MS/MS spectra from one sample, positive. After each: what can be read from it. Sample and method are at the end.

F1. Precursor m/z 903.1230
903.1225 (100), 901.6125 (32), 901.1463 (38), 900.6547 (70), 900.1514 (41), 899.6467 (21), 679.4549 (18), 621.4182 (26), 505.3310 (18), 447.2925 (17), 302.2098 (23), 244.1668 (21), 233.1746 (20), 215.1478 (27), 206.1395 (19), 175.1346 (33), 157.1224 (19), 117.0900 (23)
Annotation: By mass alone: 157.1224 C9H17O2+. tR 10.8 min.

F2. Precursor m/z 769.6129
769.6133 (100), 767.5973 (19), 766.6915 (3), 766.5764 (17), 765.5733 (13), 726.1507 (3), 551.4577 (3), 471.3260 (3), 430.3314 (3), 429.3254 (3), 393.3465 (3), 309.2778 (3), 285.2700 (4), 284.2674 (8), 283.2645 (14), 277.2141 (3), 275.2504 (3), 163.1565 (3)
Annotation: Best ion formula, uncertain: C43H86NaO9+. Another ion of the same compound would help confirm this. tR 10.8 min.

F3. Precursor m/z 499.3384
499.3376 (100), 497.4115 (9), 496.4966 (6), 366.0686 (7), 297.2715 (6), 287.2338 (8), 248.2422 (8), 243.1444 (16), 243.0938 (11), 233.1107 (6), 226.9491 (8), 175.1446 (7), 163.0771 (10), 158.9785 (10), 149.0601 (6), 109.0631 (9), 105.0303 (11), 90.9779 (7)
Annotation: Best ion formula, uncertain: C29H48NaO5+. Another ion of the same compound would help confirm this. tR 10.7 min.

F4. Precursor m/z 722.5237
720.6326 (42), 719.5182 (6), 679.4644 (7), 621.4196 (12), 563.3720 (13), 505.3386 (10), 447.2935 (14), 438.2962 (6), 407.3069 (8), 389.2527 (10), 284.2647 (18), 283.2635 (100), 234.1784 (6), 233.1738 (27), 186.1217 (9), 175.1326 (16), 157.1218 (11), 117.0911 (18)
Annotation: By mass alone: 157.1218 C9H17O2+, 117.0911 C6H13O2+. tR 10.7 min.

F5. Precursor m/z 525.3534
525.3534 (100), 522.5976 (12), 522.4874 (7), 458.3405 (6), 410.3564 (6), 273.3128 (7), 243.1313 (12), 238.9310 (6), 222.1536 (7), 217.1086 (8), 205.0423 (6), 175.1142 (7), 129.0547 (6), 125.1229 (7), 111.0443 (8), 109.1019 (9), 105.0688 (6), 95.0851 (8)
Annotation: Best ion formula, uncertain: C31H50NaO5+. This scan alone may not settle the call. tR 10.7 min.

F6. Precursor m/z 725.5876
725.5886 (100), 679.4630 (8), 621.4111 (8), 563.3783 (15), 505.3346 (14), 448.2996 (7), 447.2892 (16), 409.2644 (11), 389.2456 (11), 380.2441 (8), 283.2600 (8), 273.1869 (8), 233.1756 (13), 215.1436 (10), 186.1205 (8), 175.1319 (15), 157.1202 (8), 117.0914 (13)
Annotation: Best ion formula, uncertain: C41H82NaO8+. Another ion of the same compound would help confirm this. tR 10.7 min.

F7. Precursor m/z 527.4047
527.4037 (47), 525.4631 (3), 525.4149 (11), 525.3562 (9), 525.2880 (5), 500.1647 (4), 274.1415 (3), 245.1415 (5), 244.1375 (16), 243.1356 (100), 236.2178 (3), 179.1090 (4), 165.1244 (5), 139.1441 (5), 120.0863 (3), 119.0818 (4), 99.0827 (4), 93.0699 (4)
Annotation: Best ion formula, uncertain: C32H56NaO4+. Another ion of the same compound would help confirm this. Confidence 0.61. tR 10.9 min.
Peak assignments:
165.1244: C9H18NaO+
243.1356: C14H20NaO2+
527.4037: precursor

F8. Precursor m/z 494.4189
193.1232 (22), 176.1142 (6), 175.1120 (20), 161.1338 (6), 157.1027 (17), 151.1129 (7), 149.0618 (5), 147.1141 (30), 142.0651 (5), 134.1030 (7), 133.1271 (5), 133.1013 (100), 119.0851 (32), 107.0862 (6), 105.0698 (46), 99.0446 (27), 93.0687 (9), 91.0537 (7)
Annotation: Best ion formula, uncertain: C30H56NO4+. Another ion of the same compound would help confirm this. Confidence 0.83. tR 10.8 min.
Peak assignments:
91.0537: C7H7+
93.0687: C7H9+
99.0446: C5H7O2+
105.0698: C8H9+
107.0862: C8H11+
119.0851: C9H11+
133.1013: C10H13+
175.1120: C12H15O+

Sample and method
Organism: Homo sapiens
Acquired on: maXis
Study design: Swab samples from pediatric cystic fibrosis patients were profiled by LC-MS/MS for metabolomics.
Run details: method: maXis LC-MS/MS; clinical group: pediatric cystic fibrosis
Dataset: Pediatric CF samples
